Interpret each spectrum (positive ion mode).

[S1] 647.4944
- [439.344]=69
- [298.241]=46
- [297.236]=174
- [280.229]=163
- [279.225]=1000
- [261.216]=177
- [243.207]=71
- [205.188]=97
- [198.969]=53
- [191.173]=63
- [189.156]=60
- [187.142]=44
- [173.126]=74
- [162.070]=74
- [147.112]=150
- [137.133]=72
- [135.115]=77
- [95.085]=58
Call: Fragments with one fitting formula: 137.133 C10H17+, 95.085 C7H11+. RT 6.1 min.

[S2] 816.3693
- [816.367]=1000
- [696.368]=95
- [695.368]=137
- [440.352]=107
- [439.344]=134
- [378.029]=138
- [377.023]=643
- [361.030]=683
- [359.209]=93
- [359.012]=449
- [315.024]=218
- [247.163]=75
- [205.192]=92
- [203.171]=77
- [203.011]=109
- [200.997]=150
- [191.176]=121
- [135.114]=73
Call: Unknown. RT 6.1 min.

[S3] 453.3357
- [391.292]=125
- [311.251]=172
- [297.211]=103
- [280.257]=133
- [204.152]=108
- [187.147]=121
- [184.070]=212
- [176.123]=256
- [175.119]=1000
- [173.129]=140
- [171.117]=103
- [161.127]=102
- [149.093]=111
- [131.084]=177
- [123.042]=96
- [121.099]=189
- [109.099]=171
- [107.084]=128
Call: Best ion formula, uncertain: C30H45O3+. Much of the strong signal is not assigned to this ion. RT 6.1 min.

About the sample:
Species: Mus musculus
Mass spectrometer: impact
Sample: method: C18 RP-UHPLC, Bruker Maxis Impact, positive ESI; extract: methanol-water (1:1); material: caecum tissue; health: healthy
Data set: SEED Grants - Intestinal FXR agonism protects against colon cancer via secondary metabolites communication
